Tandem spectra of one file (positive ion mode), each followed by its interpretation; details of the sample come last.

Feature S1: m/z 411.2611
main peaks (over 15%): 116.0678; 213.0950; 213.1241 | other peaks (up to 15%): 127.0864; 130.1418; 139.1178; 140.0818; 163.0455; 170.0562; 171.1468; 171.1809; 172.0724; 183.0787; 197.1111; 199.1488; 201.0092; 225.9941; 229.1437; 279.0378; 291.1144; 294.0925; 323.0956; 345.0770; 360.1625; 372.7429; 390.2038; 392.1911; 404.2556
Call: Likely formula C20H34N4O5 ([M+H]+, ion C20H35N4O5+). This scan alone may not settle the call. RT 106 s.
Fragment ions: m/z 127.0864 C6H11N2O+; m/z 140.0818 C6H10N3O+; m/z 170.0562 C6H8N3O3+; m/z 197.1111 C6H17N2O5+; m/z 199.1488 C15H19+; m/z 213.1241 C10H17N2O3+; m/z 229.1437 C12H21O4+
Possible structures for C20H34N4O5 [M+H]+ (probability): CC(C)C(N)C(=O)NC(C(=O)N1CCCC1C(=O)N1CCCC1C(=O)O)C(C)C (0.39); CC(C)C(N)C(=O)N1CCCC1C(=O)OC(=O)C1CCCN1C(=O)C(N)C(C)C (0.03); not listed (0.58)

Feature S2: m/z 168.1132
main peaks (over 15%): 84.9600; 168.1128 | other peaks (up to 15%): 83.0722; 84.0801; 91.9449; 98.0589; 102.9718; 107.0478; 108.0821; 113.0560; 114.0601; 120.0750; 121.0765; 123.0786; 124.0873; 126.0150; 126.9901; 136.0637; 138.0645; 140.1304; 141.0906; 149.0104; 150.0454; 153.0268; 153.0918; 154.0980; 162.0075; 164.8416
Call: Composition C8H14N3O+; not identified further. This scan alone may not settle the call. RT 77 s.

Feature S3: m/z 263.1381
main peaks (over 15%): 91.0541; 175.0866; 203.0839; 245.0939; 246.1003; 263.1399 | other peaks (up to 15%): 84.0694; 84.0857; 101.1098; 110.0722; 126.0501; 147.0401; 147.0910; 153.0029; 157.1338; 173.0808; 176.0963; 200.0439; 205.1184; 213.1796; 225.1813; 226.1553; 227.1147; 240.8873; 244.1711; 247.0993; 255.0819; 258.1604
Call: Tentative composition C14H19N2O3+. This scan alone may not settle the call. Some main peaks are unassigned, so the spectrum may be mixed. RT 67 s.

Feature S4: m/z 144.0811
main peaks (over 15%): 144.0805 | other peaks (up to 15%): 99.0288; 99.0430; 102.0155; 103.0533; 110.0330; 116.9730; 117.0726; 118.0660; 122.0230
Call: Tentative composition C10H10N+. RT 82 s.

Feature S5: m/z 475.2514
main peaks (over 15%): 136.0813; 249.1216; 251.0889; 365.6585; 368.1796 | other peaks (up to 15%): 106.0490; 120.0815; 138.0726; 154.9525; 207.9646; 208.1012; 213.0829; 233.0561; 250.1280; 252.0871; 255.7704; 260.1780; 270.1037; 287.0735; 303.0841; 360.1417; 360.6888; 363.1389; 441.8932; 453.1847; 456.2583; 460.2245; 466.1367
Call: Composition C22H36N4NaO6+; not identified further. This scan alone may not settle the call. RT 111 s.
Fragment ions: m/z 106.0490 C3H8NO3+; m/z 120.0815 C8H10N+; m/z 250.1280 C10H20NO6+; m/z 252.0871 C12H14NO5+; m/z 260.1780 C17H24O2+•; m/z 270.1037 C9H17N3NaO5+; m/z 287.0735 C11H12N4NaO4+; m/z 303.0841 C14H16NaO6+; m/z 360.1417 C17H23NNaO6+; m/z 363.1389 C15H22N3NaO6+•

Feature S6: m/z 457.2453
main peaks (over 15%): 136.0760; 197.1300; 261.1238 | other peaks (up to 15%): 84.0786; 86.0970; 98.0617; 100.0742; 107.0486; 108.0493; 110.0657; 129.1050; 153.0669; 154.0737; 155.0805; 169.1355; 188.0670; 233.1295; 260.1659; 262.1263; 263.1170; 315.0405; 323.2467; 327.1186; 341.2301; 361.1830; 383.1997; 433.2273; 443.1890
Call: [M+H]+ of C24H32N4O5; a weak lead is Mabetailiamide, CC(C)C1NC(=O)C2CCCN2C(=O)C(Cc2ccc(O)cc2)NC(=O)C2CCCN2C1=O or something close to it. Class: Carboxylic acids and derivatives. RT 94 s.
Fragment ions: m/z 86.0970 C5H12N+; m/z 136.0760 C8H10NO+; m/z 155.0805 C7H11N2O2+; m/z 188.0670 C6H10N3O4+; m/z 233.1295 C13H17N2O2+; m/z 261.1238 C14H17N2O3+; m/z 323.2467 C22H31N2+
Possible structures for C24H32N4O5 [M+H]+ (probability): Mabetailiamide, CC(C)C1NC(=O)C2CCCN2C(=O)C(Cc2ccc(O)cc2)NC(=O)C2CCCN2C1=O (0.56); not listed (0.44)

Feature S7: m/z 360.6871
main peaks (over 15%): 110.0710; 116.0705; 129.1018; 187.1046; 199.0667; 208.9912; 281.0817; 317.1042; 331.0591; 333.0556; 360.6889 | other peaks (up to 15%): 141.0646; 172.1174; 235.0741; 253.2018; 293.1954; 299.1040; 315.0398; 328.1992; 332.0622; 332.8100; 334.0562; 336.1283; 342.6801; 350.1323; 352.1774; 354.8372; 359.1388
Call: By mass alone: 116.0705 C5H10NO2+. RT 94 s.

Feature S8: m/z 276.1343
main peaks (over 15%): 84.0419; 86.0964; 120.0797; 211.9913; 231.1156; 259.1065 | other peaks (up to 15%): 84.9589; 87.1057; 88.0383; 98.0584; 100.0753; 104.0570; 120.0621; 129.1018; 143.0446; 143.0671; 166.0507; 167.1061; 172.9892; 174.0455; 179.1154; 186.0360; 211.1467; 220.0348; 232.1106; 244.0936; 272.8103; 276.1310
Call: Likely formula C14H17N3O3 ([M+H]+, ion C14H18N3O3+). RT 72 s.
Fragment ions: m/z 86.0964 C5H12N+; m/z 88.0383 C3H6NO2+; m/z 100.0753 C5H10NO+; m/z 120.0797 C8H10N+; m/z 129.1018 C6H13N2O+; m/z 143.0446 C5H7N2O3+; m/z 166.0507 C8H8NO3+; m/z 167.1061 C10H15O2+; m/z 259.1065 C14H15N2O3+ loss of NH3; m/z 276.1310 C14H18N3O3+ (precursor)

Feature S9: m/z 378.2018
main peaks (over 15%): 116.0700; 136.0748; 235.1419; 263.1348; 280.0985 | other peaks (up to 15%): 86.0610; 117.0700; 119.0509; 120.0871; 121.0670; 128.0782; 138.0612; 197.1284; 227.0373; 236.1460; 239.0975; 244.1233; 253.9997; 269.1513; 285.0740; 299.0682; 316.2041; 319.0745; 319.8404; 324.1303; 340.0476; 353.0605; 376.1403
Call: Likely formula C19H27N3O5 ([M+H]+, ion C19H28N3O5+). Class: Carboxylic acids and derivatives. RT 95 s.
Fragment ions: m/z 86.0610 C4H8NO+; m/z 116.0700 C5H10NO2+; m/z 117.0700 C9H9+; m/z 136.0748 C8H10NO+; m/z 197.1284 C10H17N2O2+; m/z 235.1419 C13H19N2O2+
Possible structures for C19H27N3O5 [M+H]+ (probability): Val-Tyr-Pro, CC(C)C(N)C(=O)NC(Cc1ccc(O)cc1)C(=O)N1CCCC1C(=O)O (0.21); Tyr-Val-Pro, CC(C)C(NC(=O)C(N)Cc1ccc(O)cc1)C(=O)N1CCCC1C(=O)O (0.14); CC(C)C(NC(=O)C(N)Cc1cccc(O)c1)C(=O)N1CCCC1C(=O)O (in silico) (0.03); not listed (0.62)

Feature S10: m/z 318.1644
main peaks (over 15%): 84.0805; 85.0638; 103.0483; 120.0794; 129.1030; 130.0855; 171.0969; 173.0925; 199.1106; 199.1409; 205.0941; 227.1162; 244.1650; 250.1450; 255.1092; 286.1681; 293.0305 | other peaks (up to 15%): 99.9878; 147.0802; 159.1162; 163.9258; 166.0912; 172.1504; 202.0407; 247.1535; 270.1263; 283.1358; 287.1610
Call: Tentative composition C13H24N3O6+. This scan alone may not settle the call. RT 108 s.

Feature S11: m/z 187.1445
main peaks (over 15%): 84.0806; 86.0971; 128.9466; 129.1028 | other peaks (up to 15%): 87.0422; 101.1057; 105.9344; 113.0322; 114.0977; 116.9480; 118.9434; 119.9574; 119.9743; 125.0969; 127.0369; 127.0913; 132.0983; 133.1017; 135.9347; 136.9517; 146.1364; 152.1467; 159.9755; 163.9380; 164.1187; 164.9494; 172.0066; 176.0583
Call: Likely formula C9H18N2O2 ([M+H]+, ion C9H19N2O2+). This scan alone may not settle the call. RT 78 s.
Fragment ions: m/z 84.0806 C5H10N+; m/z 86.0971 C5H12N+; m/z 125.0969 C8H13O+ loss of CH6N2O; m/z 129.1028 C6H13N2O+ loss of C3H6O

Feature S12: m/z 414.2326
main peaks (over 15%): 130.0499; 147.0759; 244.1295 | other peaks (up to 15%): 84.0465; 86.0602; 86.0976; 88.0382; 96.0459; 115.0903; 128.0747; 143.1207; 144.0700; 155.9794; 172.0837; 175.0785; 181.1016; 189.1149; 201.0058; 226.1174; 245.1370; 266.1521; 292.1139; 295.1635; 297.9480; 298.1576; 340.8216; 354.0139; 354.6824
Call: Likely formula C18H31N5O6 ([M+H]+, ion C18H32N5O6+). This scan alone may not settle the call. RT 65 s.
Fragment ions: m/z 130.0499 C5H8NO3+; m/z 147.0759 C5H11N2O3+; m/z 226.1174 C10H16N3O3+; m/z 244.1295 C10H18N3O4+; m/z 245.1370 C12H21O5+; m/z 295.1635 C15H23N2O4+
Possible structures for C18H31N5O6 [M+H]+ (probability): CCC(C)C(NC(=O)CN)C(=O)N1CCCC1C(=O)NC(CCC(N)=O)C(=O)O (in silico) (0.09); CC(C)CC(NC(=O)CN)C(=O)N1CCCC1C(=O)NC(CCC(N)=O)C(=O)O (in silico) (0.04); not listed (0.87)

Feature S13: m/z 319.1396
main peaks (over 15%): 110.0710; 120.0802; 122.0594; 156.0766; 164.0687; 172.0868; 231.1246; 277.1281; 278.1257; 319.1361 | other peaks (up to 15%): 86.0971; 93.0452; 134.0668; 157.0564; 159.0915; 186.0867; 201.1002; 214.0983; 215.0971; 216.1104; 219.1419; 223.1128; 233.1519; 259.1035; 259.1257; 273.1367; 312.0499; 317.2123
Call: Formula candidates: C15H19N4O4+ 0.62. Top candidate: [M+H]+ of C15H18N4O4. Under C15H19N4O4+: fragments: 277.1281 C13H17N4O3+, 201.1002 C12H13N2O+, 186.0867 C7H12N3O3+, 172.0868 C10H10N3+, 159.0915 C10H11N2+, 156.0766 C6H10N3O2+, 122.0594 C7H8NO+, 120.0802 C8H10N+, 110.0710 C5H8N3+, 93.0452 C5H5N2+, 86.0971 C5H12N+. Neutral losses: C2H2O to 277.1281. RT 73 s.

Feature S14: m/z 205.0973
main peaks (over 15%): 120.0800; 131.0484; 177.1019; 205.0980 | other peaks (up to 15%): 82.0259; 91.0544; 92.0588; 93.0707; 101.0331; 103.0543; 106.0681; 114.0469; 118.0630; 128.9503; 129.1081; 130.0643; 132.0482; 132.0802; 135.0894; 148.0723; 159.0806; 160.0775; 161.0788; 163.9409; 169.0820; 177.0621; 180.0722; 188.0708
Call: [M+H]+ of C11H12N2O2; a weak lead is O=C1CNC(=O)C(Cc2ccccc2)N1 or something close to it. Class: Carboxylic acids and derivatives. RT 80 s.
Fragment ions: m/z 91.0544 C7H7+; m/z 93.0707 C7H9+; m/z 103.0543 C8H7+; m/z 120.0800 C8H10N+ loss of C3H3NO2; m/z 130.0643 C9H8N+ loss of C2H5NO2; m/z 131.0484 C9H7O+ loss of C2H6N2O; m/z 132.0802 C9H10N+ loss of C2H3NO2; m/z 177.1019 C10H13N2O+ loss of CO; m/z 188.0708 C11H10NO2+ loss of NH3; m/z 205.0980 C11H13N2O2+ (precursor)
Possible structures for C11H12N2O2 [M+H]+ (probability): O=C1CNC(=O)C(Cc2ccccc2)N1 (0.55); not listed (0.45)

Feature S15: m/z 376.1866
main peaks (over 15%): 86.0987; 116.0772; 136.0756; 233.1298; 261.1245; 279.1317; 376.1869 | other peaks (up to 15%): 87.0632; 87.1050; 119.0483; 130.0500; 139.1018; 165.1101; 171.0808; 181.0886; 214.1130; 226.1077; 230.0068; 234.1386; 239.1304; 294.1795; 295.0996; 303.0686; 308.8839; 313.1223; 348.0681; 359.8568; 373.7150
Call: Tentative composition C19H26N3O5+. RT 71 s.

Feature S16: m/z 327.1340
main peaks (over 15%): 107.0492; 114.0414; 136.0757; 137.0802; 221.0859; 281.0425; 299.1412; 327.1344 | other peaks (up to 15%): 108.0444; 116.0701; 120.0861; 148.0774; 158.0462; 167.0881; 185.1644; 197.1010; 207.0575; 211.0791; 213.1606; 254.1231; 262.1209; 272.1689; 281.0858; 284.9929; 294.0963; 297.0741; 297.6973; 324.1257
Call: Likely formula C18H18N2O4 ([M+H]+, ion C18H19N2O4+). RT 112 s.

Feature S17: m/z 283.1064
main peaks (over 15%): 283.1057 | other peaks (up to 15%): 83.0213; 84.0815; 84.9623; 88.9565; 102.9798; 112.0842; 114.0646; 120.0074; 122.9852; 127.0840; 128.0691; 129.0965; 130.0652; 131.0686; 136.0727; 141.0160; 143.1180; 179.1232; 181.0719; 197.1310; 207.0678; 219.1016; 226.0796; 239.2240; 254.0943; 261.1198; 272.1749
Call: Composition C14H16N2NaO3+; not identified further. Another ion of the same compound would help confirm this. RT 92 s.

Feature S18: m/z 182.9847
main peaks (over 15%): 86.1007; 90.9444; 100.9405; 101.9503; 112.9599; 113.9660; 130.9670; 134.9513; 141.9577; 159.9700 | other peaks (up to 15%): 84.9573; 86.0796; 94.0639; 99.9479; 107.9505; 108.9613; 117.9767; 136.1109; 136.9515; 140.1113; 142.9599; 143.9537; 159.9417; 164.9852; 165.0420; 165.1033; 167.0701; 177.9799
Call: Reads as inorganic or metal-containing ion. This scan alone may not settle the call. RT 79 s.

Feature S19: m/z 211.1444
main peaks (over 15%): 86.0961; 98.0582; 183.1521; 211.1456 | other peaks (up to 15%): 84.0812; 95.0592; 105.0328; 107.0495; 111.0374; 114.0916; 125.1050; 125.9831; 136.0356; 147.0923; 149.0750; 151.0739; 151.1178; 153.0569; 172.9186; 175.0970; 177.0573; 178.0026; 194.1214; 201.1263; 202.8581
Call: By mass alone: 114.0916 C6H12NO+, 107.0495 C7H7O+, 86.0961 C5H12N+, 84.0812 C5H10N+. Often a marker: 86.0961 (leucine or isoleucine immonium), 84.0812 (lysine or pipecolate immonium); isomers are possible. RT 88 s.

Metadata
Species named by the depositors: Homo sapiens
Acquired on: maXis
Preparation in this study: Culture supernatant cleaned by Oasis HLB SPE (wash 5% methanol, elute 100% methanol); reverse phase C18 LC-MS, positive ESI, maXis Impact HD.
Sample metadata: material: culture supernatant; setting: anaerobic; strain: Gardnerella vaginalis JCP8151A; extract: SPE, 100% methanol elution; medium: reinforced clostridial medium; method: C18 reverse phase, positive ESI, maXis Impact HD
Data set: HMP cultures full set
MassIVE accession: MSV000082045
